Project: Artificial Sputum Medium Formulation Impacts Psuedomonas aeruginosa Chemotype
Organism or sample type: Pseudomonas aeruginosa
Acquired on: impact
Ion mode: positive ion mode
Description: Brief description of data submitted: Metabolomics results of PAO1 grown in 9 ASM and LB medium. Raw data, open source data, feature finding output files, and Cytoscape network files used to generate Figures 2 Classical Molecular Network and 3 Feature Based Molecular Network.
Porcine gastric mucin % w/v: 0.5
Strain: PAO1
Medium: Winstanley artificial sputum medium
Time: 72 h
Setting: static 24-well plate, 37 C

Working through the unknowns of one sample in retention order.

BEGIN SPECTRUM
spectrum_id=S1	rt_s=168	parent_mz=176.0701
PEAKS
98.9754/4.2
103.0545/4.8 C8H7+ (C2H3NO2 lost)
116.0481/3.8
120.0453/6.7 C7H6NO+ (C3H4O lost)
130.0651/26.0 C9H8N+ (CH2O2 lost)
131.0693/4.5
133.0543/2.6
134.0588/4.7
158.0586/11.1
159.0678/100.0 C10H9NO+•
160.0712/10.2
176.0708/16.2 precursor
END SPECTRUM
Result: Ion C10H10NO2+, likely [M+H]+ of C10H9NO2; structure open. This scan alone may not settle the call. (p = 0.91).
Chance of each structure for C10H9NO2 [M+H]+: Cc1cc(O)c2ccccc2[n+]1[O-] (in silico) (0.15); not listed (0.85)

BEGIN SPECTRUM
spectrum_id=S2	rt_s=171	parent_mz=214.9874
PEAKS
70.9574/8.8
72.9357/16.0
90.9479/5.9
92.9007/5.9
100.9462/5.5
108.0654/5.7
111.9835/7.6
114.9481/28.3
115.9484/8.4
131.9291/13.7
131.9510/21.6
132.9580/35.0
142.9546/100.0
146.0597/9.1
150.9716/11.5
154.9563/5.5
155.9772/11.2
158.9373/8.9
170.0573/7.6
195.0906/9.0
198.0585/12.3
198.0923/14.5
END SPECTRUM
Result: Likely inorganic or metal-containing ion. (p = 0.80)

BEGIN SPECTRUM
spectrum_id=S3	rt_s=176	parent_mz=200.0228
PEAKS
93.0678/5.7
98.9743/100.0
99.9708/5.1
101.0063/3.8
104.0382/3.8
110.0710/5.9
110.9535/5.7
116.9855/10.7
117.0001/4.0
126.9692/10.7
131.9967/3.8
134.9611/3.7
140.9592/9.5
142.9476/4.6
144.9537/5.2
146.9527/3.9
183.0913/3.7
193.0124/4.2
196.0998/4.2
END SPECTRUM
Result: Likely inorganic or metal-containing ion. (p = 0.80)

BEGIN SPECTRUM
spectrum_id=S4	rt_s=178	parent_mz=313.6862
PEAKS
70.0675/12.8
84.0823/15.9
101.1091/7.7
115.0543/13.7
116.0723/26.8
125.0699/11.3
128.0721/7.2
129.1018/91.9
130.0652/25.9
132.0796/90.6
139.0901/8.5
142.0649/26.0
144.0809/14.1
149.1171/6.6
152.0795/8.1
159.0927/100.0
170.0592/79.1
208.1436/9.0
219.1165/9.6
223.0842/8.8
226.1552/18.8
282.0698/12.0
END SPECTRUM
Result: Formula: undetermined. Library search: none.

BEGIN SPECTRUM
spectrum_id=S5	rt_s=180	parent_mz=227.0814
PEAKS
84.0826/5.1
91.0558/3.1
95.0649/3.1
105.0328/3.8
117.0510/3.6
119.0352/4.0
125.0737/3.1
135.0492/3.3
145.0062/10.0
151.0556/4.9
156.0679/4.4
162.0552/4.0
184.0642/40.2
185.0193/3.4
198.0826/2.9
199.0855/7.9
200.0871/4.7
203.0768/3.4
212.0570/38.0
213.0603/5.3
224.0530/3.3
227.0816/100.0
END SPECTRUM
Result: The ion is C13H11N2O2+. This scan alone may not settle the call.

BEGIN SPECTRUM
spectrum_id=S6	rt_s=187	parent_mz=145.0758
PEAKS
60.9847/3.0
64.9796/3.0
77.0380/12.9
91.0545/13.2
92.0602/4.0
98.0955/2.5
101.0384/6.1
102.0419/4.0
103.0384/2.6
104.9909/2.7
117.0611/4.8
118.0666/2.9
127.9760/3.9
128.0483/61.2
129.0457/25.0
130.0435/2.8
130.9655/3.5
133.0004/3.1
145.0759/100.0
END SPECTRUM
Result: The ion is C9H9N2+. This scan alone may not settle the call.

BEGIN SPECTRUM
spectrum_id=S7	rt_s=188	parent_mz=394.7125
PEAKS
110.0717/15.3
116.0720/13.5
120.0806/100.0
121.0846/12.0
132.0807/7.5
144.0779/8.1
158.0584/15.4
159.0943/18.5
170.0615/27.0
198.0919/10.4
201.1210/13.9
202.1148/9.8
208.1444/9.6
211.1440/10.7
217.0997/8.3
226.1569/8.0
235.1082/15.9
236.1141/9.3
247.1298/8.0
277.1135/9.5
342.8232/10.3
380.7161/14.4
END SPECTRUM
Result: Low-mass fragments fit 132.0807 C9H10N+, 120.0806 C8H10N+. Formula: undetermined. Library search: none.

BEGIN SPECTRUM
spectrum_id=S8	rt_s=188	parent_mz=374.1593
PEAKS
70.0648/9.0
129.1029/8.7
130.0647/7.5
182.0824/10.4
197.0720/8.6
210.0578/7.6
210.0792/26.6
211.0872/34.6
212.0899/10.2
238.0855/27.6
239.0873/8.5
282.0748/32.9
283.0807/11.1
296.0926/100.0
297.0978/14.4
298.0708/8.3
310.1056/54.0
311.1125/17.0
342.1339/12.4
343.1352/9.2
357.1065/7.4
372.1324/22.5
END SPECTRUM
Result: Ion formula probably C20H24NO6+.

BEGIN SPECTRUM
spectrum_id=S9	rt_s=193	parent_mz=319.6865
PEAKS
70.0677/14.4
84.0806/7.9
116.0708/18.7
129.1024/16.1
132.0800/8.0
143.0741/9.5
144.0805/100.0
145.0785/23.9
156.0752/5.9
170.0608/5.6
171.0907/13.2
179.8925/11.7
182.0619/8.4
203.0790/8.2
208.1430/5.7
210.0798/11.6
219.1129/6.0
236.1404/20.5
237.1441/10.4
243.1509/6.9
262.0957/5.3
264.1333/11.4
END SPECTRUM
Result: Low-mass fragments fit 116.0708 C5H10NO2+, 84.0806 C5H10N+. Formula: undetermined. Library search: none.

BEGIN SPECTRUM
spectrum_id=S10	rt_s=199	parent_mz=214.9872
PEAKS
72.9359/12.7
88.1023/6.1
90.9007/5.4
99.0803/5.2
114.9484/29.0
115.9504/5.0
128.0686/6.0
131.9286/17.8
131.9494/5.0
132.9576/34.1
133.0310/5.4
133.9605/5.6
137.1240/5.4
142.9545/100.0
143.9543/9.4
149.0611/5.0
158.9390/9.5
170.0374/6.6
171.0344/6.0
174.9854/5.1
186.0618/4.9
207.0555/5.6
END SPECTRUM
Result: Likely inorganic or metal-containing ion. (p = 0.80)

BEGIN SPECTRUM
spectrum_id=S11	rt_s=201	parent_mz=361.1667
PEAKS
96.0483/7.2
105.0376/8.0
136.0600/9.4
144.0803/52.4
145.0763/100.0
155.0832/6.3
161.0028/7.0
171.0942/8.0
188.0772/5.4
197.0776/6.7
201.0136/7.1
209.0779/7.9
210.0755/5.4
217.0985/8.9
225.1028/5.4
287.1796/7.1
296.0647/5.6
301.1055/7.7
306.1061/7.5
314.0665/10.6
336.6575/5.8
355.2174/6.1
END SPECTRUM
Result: Low-mass fragments fit 145.0763 C9H9N2+, 144.0803 C10H10N+. Formula: undetermined. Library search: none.

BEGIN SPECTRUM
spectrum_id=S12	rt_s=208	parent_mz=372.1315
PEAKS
90.0262/7.0
116.0378/12.9
123.0798/7.2 C8H11O+
138.0607/6.6
148.0767/10.9
170.0609/15.1 C11H8NO+
179.0615/7.4 C9H8FN2O+
182.0842/18.5
185.0967/7.4 C13H13O+
199.1272/10.6
201.0678/8.2
210.0791/100.0 C13H10N2O+•
211.0875/96.0 C13H11N2O+
212.0892/21.0
221.0726/15.9
238.0989/7.4
252.0948/13.8 C12H12F2N3O+
273.9334/13.5
302.0895/7.2 C16H11F3N3+ (C4H6O lost)
346.0462/7.4
358.1173/8.2 C19H15F3N3O+ (CH2 lost)
372.1306/89.0 precursor
END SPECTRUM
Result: Ion formula probably C20H17F3N3O+. (p = 0.66).
Chance of each structure for C20H16F3N3O [M+H]+: O=C(Nc1cccc(C(F)(F)F)c1)c1ccccc1NCc1ccncc1 (0.40); O=C(c1ccccc1NCc1ccncc1)N(c1ccccc1)C(F)(F)F (0.05); not listed (0.55)

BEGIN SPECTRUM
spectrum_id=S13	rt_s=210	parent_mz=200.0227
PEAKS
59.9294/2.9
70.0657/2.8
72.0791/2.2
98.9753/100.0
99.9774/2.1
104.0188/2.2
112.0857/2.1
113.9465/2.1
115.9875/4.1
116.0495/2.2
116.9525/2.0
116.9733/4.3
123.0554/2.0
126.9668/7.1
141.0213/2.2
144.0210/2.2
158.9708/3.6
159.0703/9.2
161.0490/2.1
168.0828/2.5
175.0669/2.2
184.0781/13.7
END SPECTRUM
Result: Likely calcium adduct ion: CaC6H10NO4+. (p = 0.62)

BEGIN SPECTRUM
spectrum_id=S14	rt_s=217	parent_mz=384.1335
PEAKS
70.0646/6.2 C4H8N+
136.0240/3.0
155.9805/3.5
174.0588/3.7
180.0804/3.4
195.0924/4.1 C13H11N2+
196.0931/5.1
205.1315/8.1
211.0869/72.6 C13H11N2O+
212.0918/8.4
221.0720/3.3
223.0868/100.0 C14H11N2O+
223.1392/3.4
224.0906/23.5
235.0853/5.0 C15H11N2O+
297.1271/3.7
308.0646/3.6
350.0892/4.8
354.1465/3.3
366.1227/17.6 C23H16N3O2+ (H2O lost)
367.1270/5.9
384.1358/24.3 precursor
END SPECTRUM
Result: Ion C23H18N3O3+, likely [M+H]+ of C23H17N3O3; structure open. This scan alone may not settle the call. (p = 0.73)

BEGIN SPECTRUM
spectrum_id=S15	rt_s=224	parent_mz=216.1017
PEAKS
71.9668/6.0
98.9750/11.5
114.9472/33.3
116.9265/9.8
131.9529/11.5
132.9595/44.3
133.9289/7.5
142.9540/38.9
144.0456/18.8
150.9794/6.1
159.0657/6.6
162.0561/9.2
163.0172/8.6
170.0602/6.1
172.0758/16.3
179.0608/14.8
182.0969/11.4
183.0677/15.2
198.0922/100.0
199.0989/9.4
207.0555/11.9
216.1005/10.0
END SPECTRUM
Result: Ion C13H14NO2+, likely [M+H]+ of C13H13NO2; structure open.

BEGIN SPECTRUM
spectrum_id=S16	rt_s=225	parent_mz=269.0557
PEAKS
152.0487/2.7
153.0496/2.3
179.0605/100.0 C12H7N2+ (C2H2O4 lost)
180.0617/7.9
194.0478/3.1
207.0556/3.3
211.0526/2.6
223.0510/18.7 C13H7N2O2+ (CH2O2 lost)
224.0540/2.5
251.0457/63.4
252.0496/5.6
END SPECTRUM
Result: [M+H]+ of C14H8N2O4, probably Phenazine-1,6-dicarboxylic acid, O=C(O)c1cccc2nc3c(C(=O)O)cccc3nc12. (p = 0.79).
Chance of each structure for C14H8N2O4 [M+H]+: Phenazine-1,6-dicarboxylic acid, O=C(O)c1cccc2nc3c(C(=O)O)cccc3nc12 (0.79); not listed (0.21)

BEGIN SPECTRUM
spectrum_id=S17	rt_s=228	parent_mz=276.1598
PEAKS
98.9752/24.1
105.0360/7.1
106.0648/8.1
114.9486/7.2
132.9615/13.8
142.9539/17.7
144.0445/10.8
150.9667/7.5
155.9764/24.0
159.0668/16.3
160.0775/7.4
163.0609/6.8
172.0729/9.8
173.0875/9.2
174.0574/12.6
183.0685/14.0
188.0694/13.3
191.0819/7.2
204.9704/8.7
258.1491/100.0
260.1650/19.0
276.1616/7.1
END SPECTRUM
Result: Ion formula probably C16H22NO3+.

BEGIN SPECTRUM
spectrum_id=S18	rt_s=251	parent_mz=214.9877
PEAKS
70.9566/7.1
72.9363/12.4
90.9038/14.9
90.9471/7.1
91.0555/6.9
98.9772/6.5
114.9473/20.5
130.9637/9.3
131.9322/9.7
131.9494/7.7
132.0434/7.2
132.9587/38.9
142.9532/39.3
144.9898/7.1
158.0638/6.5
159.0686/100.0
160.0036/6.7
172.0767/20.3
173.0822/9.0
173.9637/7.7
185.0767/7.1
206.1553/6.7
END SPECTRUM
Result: Likely inorganic or metal-containing ion. This scan alone may not settle the call. (p = 0.78)

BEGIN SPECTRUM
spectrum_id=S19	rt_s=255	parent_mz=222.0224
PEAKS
78.0425/5.2
84.0813/6.2
98.9746/13.9
104.0528/12.2
105.0472/5.2
112.9923/5.0
120.0438/5.8 C7H6NO+
121.0108/7.3 C7H5S+
131.0035/4.8
132.0436/34.3 C8H6NO+ (C2H2O2S lost)
133.0526/11.3 C8H7NO+•
149.0232/4.9 C8H5O3+ (C2H3NS lost)
150.0031/5.0
152.0475/10.7
157.0305/5.4
159.0788/5.0
176.0165/96.4 C9H6NOS+ (CH2O2 lost)
179.0596/26.2
204.0109/100.0 C10H6NO2S+ (H2O lost)
205.0141/10.6
207.0546/11.6
222.0239/25.4 precursor
END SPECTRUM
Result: [M+H]+ of C10H7NO3S, probably Aeruginoic acid, O=C(O)c1csc(-c2ccccc2O)n1. (p = 0.77).
Chance of each structure for C10H7NO3S [M+H]+: Aeruginoic acid, O=C(O)c1csc(-c2ccccc2O)n1 (0.77); not listed (0.23)

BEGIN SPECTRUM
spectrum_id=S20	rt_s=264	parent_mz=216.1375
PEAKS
130.0646/2.6
159.0676/100.0 C10H9NO+•
160.0712/11.8
172.0751/8.6 C11H10NO+ (C3H8 lost)
173.0819/2.4
216.1379/78.2 precursor
END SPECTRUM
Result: Tentatively Pseudane V, CCCCCc1cc(=O)c2ccccc2[nH]1 (C14H17NO, [M+H]+). (p = 0.55).
Chance of each structure for C14H17NO [M+H]+: Pseudane V, CCCCCc1cc(=O)c2ccccc2[nH]1 (0.55); 2-isopentylquinoline-4-one, CC(C)CCc1cc(=O)c2ccccc2[nH]1 (0.10); not listed (0.35)

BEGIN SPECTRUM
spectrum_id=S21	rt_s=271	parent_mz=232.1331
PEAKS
130.0672/3.1
144.0459/13.3
145.0489/3.3
158.0601/16.8 C10H8NO+ (C4H10O lost)
159.0677/100.0 C10H9NO+•
160.0706/10.3
162.0547/23.1 C9H8NO2+ (C5H10 lost)
172.0748/22.8 C11H10NO+ (C3H8O lost)
173.0814/4.1
175.0622/7.9
186.0909/36.8 C12H12NO+ (C2H6O lost)
187.0948/3.5
232.1334/65.7 precursor
END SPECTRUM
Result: Tentatively 1-hydroxy-2-pentylquinolin-4-one, CCCCCc1cc(=O)c2ccccc2n1O (C14H17NO2, [M+H]+). (p = 0.59).
Chance of each structure for C14H17NO2 [M+H]+: 1-hydroxy-2-pentylquinolin-4-one, CCCCCc1cc(=O)c2ccccc2n1O (0.59); not listed (0.41)

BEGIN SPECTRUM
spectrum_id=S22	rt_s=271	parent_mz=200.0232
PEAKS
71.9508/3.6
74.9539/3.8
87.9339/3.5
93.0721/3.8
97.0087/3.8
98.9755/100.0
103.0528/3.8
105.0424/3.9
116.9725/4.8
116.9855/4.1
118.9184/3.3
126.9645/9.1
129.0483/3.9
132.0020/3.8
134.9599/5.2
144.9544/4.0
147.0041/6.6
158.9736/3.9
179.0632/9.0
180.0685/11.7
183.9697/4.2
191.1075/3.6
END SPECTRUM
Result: Likely inorganic or metal-containing ion. (p = 0.80)
